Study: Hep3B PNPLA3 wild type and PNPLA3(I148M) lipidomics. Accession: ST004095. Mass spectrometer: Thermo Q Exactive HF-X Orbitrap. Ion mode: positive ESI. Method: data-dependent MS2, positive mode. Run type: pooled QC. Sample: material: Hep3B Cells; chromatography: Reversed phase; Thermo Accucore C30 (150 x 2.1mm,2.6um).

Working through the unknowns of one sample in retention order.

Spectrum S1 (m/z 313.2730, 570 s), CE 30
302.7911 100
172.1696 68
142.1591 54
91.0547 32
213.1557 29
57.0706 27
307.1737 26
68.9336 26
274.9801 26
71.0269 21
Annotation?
Composition C19H37O3+; not identified further. Possibly formed in the source. Some main peaks are unassigned, so the spectrum may be mixed. The spectrum may be mixed.

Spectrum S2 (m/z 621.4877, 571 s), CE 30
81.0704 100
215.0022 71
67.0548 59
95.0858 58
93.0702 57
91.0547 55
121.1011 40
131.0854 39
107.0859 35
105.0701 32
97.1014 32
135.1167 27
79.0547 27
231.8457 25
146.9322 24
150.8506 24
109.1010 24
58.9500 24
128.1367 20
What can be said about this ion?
No confident formula. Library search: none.

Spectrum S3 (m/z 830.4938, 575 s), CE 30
184.0732 100
211.1933 18
86.0968 7 C5H12N+
207.9981 4 C3H8NNaO6P+
Best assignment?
Tentative composition C44H74NNaO10P+. Another ion of the same compound would help confirm this. The spectrum may be mixed.

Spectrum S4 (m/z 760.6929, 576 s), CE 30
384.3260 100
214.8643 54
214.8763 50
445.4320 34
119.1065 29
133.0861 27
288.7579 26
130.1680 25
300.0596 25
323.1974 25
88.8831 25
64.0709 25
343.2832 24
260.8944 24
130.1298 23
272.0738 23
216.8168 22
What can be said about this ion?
No confident formula. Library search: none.

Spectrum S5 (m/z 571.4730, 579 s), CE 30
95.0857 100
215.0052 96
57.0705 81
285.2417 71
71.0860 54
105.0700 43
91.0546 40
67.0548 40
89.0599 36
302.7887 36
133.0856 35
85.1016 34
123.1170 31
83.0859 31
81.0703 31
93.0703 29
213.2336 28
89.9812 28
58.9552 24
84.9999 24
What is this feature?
No confident formula. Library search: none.

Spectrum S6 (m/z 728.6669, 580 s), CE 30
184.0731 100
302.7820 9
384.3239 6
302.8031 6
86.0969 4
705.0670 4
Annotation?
Candidate ion formulas, none certain: C44H91NO4P+, score 0.39. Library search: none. The spectrum may be mixed.

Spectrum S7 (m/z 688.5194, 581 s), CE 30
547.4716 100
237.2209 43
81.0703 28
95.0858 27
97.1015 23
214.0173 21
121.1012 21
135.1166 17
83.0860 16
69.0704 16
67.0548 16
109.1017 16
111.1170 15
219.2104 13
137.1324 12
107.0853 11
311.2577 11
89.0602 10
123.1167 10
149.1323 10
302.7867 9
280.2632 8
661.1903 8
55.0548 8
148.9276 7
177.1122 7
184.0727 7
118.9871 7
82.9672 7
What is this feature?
No confident formula. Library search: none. The spectrum may be mixed.

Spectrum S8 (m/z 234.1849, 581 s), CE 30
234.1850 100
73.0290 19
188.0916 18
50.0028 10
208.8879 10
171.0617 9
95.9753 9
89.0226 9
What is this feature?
Tentative composition C15H24NO+.

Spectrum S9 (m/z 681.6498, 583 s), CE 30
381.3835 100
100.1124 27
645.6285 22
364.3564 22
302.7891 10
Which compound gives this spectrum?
Composition C42H85N2O4+; not identified further.

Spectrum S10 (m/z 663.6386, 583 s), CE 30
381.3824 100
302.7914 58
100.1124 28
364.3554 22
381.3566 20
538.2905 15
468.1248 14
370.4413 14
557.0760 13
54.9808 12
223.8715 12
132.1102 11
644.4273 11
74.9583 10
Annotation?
Composition C42H83N2O3+; not identified further. Another ion of the same compound would help confirm this.

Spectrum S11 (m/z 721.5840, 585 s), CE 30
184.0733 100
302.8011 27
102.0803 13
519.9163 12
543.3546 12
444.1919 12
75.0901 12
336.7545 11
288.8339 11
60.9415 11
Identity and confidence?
Tentative composition C39H82N2O7P+. Some main peaks are unassigned, so the spectrum may be mixed.

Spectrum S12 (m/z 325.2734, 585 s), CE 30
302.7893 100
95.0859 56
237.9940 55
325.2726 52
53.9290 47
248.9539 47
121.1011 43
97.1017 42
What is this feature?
Tentative composition C20H37O3+. The call may need more than this one scan. Some main peaks are unassigned, so the spectrum may be mixed.

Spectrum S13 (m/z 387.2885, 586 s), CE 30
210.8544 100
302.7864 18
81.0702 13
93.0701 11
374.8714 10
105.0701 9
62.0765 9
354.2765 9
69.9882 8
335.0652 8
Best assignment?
No confident formula. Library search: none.

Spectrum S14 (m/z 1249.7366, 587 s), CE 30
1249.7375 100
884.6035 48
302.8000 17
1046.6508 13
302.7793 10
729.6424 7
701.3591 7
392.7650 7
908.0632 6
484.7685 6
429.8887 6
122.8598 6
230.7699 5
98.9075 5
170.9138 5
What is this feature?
Composition C60H110N2NaO23+; not identified further. Another ion of the same compound would help confirm this.

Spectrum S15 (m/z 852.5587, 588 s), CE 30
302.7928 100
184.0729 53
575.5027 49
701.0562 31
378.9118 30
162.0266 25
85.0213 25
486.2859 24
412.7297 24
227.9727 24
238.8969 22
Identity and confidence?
Tentative composition C43H83NO13P+. Some main peaks are unassigned, so the spectrum may be mixed.
